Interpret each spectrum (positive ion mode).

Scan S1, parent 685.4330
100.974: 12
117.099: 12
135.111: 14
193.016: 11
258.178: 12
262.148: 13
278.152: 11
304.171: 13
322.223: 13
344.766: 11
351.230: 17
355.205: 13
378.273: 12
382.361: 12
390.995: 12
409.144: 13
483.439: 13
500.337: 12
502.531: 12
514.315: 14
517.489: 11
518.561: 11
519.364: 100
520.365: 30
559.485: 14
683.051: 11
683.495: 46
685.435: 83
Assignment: Composition C42H63NaO4P+; not identified further. Another ion of the same compound would help confirm this. Eluted at 635 s.

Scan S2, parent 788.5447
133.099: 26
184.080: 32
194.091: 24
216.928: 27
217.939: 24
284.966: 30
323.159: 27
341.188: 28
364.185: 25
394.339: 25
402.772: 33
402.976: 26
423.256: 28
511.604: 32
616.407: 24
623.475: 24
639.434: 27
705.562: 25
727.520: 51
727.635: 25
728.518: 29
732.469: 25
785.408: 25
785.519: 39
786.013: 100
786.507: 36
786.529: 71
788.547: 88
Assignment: Tentative composition C42H79NO10P+. A better scan would help confirm this. Eluted at 644 s.

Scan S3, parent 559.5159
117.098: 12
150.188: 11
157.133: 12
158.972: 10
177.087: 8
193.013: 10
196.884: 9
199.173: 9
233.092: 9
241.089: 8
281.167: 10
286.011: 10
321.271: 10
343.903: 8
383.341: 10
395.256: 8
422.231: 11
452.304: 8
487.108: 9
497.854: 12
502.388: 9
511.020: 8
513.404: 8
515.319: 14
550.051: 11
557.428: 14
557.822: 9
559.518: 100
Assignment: Tentative composition C34H68N2NaO2+. Another ion of the same compound would help confirm this. Eluted at 645 s.

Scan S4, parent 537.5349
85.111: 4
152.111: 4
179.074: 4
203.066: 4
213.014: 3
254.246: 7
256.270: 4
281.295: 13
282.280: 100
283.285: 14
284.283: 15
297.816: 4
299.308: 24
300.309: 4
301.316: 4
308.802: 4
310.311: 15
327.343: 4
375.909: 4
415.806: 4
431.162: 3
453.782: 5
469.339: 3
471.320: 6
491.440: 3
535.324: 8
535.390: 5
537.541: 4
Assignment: Ion C34H69N2O2+, likely [M+H]+ of C34H68N2O2; structure open. Class: Fatty Acyls. Eluted at 653 s.
Fragment ions: 281.295 C18H37N2+; 282.280 C18H36NO+; 310.311 C20H40NO+; 537.541 C34H69N2O2+ (precursor)
Candidates for C34H68N2O2 [M+H]+, with the chance of each: 37% N-[2-(hexadecanoylamino)ethyl]hexadecanamide, CCCCCCCCCCCCCCCC(=O)NCCNC(=O)CCCCCCCCCCCCCCC; 6% 2-hexyl-N-[2-(2-hexyldecanoylamino)ethyl]decanamide, CCCCCCCCC(CCCCCC)C(=O)NCCNC(=O)C(CCCCCC)CCCCCCCC; 5% N-[4-(tetradecanoylamino)butyl]hexadecanamide, CCCCCCCCCCCCCCCC(=O)NCCCCNC(=O)CCCCCCCCCCCCC; 52% not listed

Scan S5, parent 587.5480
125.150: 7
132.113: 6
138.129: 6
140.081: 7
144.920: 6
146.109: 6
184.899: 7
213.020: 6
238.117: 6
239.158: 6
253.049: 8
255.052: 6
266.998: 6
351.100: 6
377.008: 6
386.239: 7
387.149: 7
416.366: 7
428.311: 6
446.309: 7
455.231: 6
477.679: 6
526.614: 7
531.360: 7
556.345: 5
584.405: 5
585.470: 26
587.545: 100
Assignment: Tentative composition C36H72N2NaO2+. Another ion of the same compound would help confirm this. Eluted at 653 s.

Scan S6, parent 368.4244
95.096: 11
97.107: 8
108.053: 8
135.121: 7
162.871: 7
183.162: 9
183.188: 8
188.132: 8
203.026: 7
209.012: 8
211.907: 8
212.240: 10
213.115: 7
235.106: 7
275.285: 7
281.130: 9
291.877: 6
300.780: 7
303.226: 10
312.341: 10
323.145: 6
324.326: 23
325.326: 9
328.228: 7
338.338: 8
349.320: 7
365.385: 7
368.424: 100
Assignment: Tentative composition C25H54N+. Eluted at 654 s.

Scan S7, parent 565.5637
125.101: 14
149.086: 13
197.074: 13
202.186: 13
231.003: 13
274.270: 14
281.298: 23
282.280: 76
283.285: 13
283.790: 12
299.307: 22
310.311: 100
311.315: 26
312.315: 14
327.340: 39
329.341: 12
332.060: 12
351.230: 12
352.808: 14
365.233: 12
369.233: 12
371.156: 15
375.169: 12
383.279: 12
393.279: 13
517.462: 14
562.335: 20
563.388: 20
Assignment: Composition C36H73N2O2+; not identified further. A better scan would help confirm this. Some main peaks are unassigned, so the spectrum may be mixed. Eluted at 655 s.

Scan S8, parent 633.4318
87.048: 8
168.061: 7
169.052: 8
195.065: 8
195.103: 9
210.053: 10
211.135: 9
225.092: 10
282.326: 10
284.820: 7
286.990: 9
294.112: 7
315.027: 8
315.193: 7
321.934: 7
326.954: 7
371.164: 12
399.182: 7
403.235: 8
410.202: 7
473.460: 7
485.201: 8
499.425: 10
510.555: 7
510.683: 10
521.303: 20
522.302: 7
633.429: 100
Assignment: Tentative composition C35H62NaO8+. A better scan would help confirm this. Eluted at 659 s.

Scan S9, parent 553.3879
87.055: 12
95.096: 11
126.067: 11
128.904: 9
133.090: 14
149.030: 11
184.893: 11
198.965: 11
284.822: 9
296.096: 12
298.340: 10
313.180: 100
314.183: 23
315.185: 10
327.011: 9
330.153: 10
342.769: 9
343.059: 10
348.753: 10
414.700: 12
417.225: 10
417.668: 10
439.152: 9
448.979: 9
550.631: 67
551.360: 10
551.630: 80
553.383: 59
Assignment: Tentative composition C33H54NaO5+. A better scan would help confirm this. Some main peaks are unassigned, so the spectrum may be mixed. Eluted at 663 s.

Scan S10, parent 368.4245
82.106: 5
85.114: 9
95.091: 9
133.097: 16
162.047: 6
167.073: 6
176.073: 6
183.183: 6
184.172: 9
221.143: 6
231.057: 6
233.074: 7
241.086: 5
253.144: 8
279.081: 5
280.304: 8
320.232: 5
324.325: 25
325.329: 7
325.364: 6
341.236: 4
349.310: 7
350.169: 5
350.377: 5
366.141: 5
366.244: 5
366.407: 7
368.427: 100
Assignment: Tentative composition C25H54N+. Eluted at 685 s.

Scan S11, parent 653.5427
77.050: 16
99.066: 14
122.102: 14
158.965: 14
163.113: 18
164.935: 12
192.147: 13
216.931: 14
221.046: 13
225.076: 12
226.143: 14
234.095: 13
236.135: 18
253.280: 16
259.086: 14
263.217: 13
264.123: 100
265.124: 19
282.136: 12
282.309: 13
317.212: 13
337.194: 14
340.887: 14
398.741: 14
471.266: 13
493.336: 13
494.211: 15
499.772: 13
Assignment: Small ions: 99.066 C3H7N4+. Eluted at 702 s.

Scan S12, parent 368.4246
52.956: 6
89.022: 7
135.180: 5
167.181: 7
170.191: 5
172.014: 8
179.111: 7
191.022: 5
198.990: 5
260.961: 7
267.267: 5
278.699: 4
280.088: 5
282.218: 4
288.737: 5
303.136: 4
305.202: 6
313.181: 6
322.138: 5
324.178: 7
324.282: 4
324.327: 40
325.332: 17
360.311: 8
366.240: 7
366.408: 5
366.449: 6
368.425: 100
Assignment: Tentative composition C25H54N+. Eluted at 718 s.

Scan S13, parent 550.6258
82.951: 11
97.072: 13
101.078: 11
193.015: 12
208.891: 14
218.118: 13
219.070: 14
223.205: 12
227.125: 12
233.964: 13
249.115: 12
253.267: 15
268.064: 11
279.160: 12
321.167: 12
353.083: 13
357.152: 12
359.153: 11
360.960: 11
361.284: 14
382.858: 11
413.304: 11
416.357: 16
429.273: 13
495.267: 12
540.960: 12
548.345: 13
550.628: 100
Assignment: Tentative composition C38H80N+. A better scan would help confirm this. Some main peaks are unassigned, so the spectrum may be mixed. Eluted at 744 s.

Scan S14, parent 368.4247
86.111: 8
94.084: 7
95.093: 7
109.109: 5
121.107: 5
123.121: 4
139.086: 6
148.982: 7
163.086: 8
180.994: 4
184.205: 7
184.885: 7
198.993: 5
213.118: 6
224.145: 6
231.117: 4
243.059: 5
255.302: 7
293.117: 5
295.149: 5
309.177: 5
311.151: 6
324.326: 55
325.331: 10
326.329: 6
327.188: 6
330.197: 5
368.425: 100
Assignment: Tentative composition C25H54N+. Eluted at 749 s.

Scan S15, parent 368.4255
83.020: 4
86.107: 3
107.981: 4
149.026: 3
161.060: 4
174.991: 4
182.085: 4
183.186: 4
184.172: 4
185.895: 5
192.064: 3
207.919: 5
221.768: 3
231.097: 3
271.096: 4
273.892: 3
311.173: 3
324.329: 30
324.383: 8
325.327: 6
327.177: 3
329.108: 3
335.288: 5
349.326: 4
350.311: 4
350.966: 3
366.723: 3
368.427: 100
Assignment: Tentative composition C25H54N+. A better scan would help confirm this. Eluted at 780 s.

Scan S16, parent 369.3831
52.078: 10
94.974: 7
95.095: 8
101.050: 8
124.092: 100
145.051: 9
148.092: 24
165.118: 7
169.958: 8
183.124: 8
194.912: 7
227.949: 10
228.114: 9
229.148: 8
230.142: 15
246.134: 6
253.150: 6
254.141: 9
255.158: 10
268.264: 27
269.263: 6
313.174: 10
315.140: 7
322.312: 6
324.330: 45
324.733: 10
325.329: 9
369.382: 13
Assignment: Tentative composition C23H49N2O+. A better scan would help confirm this. Some main peaks are unassigned, so the spectrum may be mixed. Eluted at 800 s.

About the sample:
Sample origin: Mus musculus
Acquired on: maXis
Preparation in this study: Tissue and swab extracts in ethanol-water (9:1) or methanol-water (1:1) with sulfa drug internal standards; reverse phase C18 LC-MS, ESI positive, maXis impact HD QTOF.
Sample metadata: genotype: specific pathogen free; sex: female; method: extraction methanol-water (1:1); C18 positive ESI; health: healthy; extract: methanol-water (1:1)
Data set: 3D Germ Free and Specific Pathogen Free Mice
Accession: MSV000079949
